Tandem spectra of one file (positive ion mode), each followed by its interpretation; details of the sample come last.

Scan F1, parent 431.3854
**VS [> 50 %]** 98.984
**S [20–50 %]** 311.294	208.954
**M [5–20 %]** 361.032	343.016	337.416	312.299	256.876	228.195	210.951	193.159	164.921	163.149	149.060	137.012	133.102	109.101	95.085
Fragments with one fitting formula: 163.149 C12H19+, 133.102 C10H13+, 109.101 C8H13+, 95.085 C7H11+. Retention 1554 s.

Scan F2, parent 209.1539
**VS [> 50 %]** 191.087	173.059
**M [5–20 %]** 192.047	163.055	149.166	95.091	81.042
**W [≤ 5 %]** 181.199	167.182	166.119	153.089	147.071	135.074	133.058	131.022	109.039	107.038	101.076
The ion is C13H21O2+. This scan alone may not settle the call. Some main peaks are unassigned, so the spectrum may be mixed. Retention 1561 s.

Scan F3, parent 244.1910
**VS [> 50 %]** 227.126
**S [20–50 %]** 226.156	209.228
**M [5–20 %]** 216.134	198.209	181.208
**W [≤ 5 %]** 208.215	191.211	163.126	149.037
Ion formula probably C13H26NO3+. This scan alone may not settle the call. Some main peaks are unassigned, so the spectrum may be mixed. Retention 1564 s.

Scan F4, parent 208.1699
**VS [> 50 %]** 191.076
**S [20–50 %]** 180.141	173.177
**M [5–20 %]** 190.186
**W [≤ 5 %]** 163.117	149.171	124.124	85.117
Ion formula probably C13H22NO+. This scan alone may not settle the call. Some main peaks are unassigned, so the spectrum may be mixed. Retention 1566 s.

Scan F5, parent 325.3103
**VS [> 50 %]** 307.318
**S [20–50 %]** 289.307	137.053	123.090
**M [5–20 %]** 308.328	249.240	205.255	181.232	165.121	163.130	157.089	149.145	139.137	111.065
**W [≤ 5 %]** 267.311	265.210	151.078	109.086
The ion is C21H41O2+. This scan alone may not settle the call. Some main peaks are unassigned, so the spectrum may be mixed. Retention 1593 s.

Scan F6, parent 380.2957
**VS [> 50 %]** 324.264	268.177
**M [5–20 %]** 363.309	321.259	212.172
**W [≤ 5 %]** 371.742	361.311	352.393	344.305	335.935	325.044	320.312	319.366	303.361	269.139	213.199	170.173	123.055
The ion is C26H38NO+. This scan alone may not settle the call. Some main peaks are unassigned, so the spectrum may be mixed. Retention 1597 s.

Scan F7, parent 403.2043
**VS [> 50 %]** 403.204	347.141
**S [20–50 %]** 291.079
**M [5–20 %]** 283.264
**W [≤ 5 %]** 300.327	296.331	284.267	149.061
Main product ions: 347.141 C19H24O4P+, 291.079 C15H16O4P+. Ion formula probably C23H32O4P+. Estimated probability 0.67. Retention 1599 s.
Possible structures for C23H31O4P [M+H]+ (probability): Cc1cc2c(c(C(C)(C)C)c1)OP(=O)(O)Oc1c(cc(C)cc1C(C)(C)C)C2 (0.40); not listed (0.60)

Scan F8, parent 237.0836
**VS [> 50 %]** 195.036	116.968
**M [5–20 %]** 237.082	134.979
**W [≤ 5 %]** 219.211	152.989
Probably not a sample metabolite as such: calcium adduct ion, CaC8H21O3S+. Estimated probability 0.93. Retention 1609 s.

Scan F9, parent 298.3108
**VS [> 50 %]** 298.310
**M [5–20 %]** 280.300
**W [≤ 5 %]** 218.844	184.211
Ion C19H40NO+, likely [M+H]+ of C19H39NO; structure open. Estimated probability 0.78. Retention 1619 s.

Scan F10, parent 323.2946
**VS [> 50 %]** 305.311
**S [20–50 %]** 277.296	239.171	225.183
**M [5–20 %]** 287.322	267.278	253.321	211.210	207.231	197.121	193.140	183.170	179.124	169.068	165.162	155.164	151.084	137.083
The ion is C21H39O2+. This scan alone may not settle the call. Some main peaks are unassigned, so the spectrum may be mixed. Retention 1627 s.

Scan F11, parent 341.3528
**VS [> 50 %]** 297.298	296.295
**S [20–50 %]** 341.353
Ion C21H45N2O+, likely [M+H]+ of C21H44N2O; structure open. Retention 1637 s.

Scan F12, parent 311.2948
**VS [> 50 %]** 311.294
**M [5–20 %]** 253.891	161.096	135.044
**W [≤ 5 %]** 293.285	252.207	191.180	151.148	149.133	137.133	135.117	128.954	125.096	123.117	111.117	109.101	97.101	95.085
Ion C20H39O2+, likely [M+H]+ of C20H38O2; structure open. Retention 1639 s.

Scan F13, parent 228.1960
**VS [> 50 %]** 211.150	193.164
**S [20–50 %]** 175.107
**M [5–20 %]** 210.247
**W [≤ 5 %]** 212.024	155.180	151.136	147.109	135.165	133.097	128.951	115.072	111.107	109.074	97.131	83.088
Ion formula probably C13H26NO2+. Some main peaks are unassigned, so the spectrum may be mixed. Retention 1642 s.

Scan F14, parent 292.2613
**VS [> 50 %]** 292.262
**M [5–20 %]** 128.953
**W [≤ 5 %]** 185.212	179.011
Ion formula probably C17H35NNaO+. This ion alone may not settle the call. Retention 1642 s.

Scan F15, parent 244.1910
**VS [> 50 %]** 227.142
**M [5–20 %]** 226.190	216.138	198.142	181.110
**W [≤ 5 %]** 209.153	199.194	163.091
The ion is C13H26NO3+. This scan alone may not settle the call. Some main peaks are unassigned, so the spectrum may be mixed. Retention 1651 s.

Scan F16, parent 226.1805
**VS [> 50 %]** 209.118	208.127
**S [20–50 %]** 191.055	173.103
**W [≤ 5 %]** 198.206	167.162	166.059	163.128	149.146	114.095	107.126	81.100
The ion is C13H24NO2+. This scan alone may not settle the call. Some main peaks are unassigned, so the spectrum may be mixed. Retention 1652 s.

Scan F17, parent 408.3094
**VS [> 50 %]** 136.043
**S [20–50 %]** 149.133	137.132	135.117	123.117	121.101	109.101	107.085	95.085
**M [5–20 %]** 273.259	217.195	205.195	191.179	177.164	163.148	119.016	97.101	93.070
Fragments with one fitting formula: 149.133 C11H17+, 123.117 C9H15+, 121.101 C9H13+, 109.101 C8H13+, 95.085 C7H11+. Retention 1654 s.

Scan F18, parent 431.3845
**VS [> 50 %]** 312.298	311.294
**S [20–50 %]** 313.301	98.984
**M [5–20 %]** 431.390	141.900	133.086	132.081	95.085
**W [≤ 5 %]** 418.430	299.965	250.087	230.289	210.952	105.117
Fragments with one fitting formula: 133.086 C6H13O3+, 132.081 C9H10N+, 95.085 C7H11+. Retention 1655 s.

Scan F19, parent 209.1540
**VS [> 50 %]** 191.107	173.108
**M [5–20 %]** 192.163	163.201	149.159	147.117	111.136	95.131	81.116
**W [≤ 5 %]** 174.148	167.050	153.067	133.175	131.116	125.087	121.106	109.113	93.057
The ion is C13H21O2+. This scan alone may not settle the call. Some main peaks are unassigned, so the spectrum may be mixed. Retention 1658 s.

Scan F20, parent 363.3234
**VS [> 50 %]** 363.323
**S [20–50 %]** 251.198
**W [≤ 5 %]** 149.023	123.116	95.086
Ion C22H44NaO2+, likely [M+Na]+ of C22H44O2; structure open. Estimated probability 0.78. Retention 1670 s.
Possible structures for C22H44O2 [M+Na]+ (probability): Butyl stearate, CCCCCCCCCCCCCCCCCC(=O)OCCCC (0.30); octan-3-yl 2-butyl-2-ethyloctanoate, CCCCCCC(CC)(CCCC)C(=O)OC(CC)CCCCC (0.04); Decyl laurate, CCCCCCCCCCCC(=O)OCCCCCCCCCC (0.04); not listed (0.62)

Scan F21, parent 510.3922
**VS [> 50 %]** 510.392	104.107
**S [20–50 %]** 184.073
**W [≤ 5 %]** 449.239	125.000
Fragment formulas: 184.073 C5H15NO4P+, 104.107 C5H14NO+. Probably LPC O-18:0, C26H56NO6P, as [M+H]+. Estimated probability 0.75. Retention 1674 s.

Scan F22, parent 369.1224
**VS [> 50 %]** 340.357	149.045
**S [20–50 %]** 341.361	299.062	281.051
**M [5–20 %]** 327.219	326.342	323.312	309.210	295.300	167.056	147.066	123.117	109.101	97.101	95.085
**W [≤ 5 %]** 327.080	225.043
Fragments with one fitting formula: 123.117 C9H15+, 109.101 C8H13+, 97.101 C7H13+, 95.085 C7H11+. Retention 1691 s.

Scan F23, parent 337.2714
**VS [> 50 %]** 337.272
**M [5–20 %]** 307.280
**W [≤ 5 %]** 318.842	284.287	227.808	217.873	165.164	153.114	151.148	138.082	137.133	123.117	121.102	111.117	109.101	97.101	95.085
Fragments with one fitting formula: 123.117 C9H15+, 111.117 C8H15+, 109.101 C8H13+, 97.101 C7H13+, 95.085 C7H11+. Retention 1692 s.

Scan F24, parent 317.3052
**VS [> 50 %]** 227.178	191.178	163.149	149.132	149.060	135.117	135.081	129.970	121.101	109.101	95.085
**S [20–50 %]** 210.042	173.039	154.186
Ion formula probably C19H41O3+. Retention 1696 s.

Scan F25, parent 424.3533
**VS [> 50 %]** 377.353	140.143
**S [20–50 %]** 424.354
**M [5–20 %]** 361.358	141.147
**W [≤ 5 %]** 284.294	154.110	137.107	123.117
Formula candidates: C24H46N3O3+ (90% of fragment height). If right, neutral C24H45N3O3, [M+H]+. Fragments with one fitting formula: 140.143 C9H18N+. Retention 1700 s.

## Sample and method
Organism: Homo sapiens
Acquired on: LTQ Orbitrap Velos
Treatment: icMERS-CoV infection
Method: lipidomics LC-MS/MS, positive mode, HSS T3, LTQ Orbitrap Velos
Time: 0 h
Material: primary lung fibroblasts
Project: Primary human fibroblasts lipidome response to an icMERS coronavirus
